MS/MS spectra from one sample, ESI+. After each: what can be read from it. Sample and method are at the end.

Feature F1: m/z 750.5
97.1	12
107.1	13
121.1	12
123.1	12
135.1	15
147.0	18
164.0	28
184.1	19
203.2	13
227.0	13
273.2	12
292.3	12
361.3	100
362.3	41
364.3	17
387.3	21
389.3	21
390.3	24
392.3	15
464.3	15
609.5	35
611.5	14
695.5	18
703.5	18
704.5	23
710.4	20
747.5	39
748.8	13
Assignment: Composition C43H77NO7P+; not identified further. Retention time: 9.3 min.

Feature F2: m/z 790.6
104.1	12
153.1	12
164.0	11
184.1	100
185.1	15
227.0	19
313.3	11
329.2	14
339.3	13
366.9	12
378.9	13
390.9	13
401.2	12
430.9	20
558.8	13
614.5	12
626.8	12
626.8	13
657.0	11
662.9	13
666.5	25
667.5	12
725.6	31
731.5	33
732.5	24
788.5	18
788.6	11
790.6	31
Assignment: Composition C44H82NNaO7P+; not identified further. This ion alone may not settle the call. Retention time: 9.3 min.

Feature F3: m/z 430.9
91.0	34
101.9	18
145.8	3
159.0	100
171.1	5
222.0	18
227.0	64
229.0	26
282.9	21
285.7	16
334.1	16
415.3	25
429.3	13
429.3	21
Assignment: Likely inorganic or metal-containing ion. Retention time: 9.3 min.

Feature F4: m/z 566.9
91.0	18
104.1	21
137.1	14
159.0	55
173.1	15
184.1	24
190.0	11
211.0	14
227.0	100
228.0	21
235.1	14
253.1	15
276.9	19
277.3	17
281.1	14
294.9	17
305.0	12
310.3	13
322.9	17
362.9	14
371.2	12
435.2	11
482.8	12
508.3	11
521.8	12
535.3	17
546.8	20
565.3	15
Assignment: Likely salt cluster ion: C8O8F12Na5+. A better scan would help confirm this. Retention time: 9.3 min.

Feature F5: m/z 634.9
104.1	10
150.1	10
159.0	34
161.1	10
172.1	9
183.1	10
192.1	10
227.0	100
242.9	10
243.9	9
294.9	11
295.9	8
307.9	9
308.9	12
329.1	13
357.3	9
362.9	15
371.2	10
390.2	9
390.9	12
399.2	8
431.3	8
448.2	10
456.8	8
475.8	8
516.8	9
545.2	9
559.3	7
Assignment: Likely inorganic or metal-containing ion. A better scan would help confirm this. Retention time: 9.5 min.

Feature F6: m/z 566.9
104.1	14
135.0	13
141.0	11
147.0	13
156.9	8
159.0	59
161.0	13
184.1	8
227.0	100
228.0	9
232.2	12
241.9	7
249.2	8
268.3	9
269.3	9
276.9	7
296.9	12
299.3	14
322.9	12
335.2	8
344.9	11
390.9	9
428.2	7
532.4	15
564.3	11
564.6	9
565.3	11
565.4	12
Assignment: Likely salt cluster ion: C8O8F12Na5+. A better scan would help confirm this. Retention time: 9.5 min.

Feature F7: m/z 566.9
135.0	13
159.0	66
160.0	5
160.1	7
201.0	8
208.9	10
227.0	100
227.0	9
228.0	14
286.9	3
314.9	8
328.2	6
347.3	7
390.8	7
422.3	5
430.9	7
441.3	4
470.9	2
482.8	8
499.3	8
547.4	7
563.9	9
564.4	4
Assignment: Likely salt cluster ion: C8O8F12Na5+. Retention time: 9.5 min.

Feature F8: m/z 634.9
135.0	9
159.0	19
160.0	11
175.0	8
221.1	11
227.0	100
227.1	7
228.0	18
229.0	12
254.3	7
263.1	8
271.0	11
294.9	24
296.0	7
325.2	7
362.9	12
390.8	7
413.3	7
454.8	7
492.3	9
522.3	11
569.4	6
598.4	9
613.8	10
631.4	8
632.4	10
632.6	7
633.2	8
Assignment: Likely inorganic or metal-containing ion. A better scan would help confirm this. Retention time: 9.6 min.

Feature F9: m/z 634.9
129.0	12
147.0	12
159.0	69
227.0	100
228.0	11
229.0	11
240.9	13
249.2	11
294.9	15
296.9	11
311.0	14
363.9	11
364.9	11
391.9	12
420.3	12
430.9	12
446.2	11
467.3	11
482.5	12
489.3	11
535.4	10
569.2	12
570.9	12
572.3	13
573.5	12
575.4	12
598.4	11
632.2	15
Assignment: Likely inorganic or metal-containing ion. A better scan would help confirm this. Retention time: 9.7 min.

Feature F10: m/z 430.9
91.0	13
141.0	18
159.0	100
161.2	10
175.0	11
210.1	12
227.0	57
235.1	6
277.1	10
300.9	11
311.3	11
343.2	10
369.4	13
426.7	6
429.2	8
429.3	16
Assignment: Likely inorganic or metal-containing ion. Retention time: 9.8 min.

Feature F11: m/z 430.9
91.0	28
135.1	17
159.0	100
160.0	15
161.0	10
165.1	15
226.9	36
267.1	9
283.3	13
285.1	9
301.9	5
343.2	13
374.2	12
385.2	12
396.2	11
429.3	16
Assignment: Likely inorganic or metal-containing ion. Retention time: 9.9 min.

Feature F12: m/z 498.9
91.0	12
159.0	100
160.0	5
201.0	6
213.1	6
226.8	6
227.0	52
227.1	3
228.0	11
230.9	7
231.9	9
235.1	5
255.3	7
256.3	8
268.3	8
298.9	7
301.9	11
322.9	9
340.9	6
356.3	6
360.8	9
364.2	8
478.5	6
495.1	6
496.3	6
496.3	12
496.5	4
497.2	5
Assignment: Likely inorganic or metal-containing ion. Retention time: 9.9 min.

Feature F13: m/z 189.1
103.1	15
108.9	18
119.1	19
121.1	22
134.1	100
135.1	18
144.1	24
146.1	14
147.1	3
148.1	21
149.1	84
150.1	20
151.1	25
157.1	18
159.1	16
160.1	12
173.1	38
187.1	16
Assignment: Best ion formula, uncertain: C12H17N2+. A better scan would help confirm this. Retention time: 9.9 min.

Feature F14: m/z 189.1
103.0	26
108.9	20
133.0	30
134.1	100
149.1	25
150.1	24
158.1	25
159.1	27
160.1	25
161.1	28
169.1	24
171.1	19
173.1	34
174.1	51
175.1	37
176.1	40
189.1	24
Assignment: Composition C12H17N2+; not identified further. A better scan would help confirm this. Retention time: 9.9 min.

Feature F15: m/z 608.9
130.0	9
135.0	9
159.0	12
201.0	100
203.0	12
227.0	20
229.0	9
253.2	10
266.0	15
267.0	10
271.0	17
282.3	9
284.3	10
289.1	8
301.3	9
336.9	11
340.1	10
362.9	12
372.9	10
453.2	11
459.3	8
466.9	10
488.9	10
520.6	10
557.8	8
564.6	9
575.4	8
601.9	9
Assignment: Likely inorganic or metal-containing ion. Retention time: 10.0 min.

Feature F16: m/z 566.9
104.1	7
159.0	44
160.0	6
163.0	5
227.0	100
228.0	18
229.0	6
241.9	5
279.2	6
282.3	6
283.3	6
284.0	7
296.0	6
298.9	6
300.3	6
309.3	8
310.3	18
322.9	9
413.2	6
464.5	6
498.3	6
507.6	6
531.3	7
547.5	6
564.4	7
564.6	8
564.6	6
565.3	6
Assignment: Likely inorganic or metal-containing ion. Retention time: 10.0 min.

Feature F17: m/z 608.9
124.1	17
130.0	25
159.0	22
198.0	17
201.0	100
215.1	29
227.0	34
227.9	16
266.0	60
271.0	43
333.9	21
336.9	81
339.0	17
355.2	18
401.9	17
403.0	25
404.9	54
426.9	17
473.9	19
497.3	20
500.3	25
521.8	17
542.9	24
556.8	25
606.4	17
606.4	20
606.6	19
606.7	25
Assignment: Likely inorganic or metal-containing ion. Retention time: 10.2 min.

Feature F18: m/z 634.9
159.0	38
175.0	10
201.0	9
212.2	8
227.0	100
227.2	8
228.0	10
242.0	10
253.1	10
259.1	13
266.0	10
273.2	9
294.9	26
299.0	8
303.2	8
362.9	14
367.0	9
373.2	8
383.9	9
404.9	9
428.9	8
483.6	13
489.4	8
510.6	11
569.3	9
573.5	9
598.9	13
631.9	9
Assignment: Likely inorganic or metal-containing ion. A better scan would help confirm this. Retention time: 10.3 min.

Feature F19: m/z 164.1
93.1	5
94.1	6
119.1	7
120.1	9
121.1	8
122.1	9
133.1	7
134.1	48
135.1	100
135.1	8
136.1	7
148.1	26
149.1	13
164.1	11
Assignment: C11H18N+; most likely C11H17N as [M+H]+. No structure assigned. Retention time: 10.3 min.

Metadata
Sample origin: Homo sapiens
Instrument: maXis
Study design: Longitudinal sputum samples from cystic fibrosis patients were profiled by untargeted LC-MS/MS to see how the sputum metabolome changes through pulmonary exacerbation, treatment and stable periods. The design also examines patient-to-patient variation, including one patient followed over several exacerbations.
Run details: extract: ethyl acetate then methanol; method: Bruker maXis qTOF, positive mode, LC-MS/MS; clinical group: cystic fibrosis; material: sputum
Study: CF Sputum Samples Exacerbation Longitudinal
MassIVE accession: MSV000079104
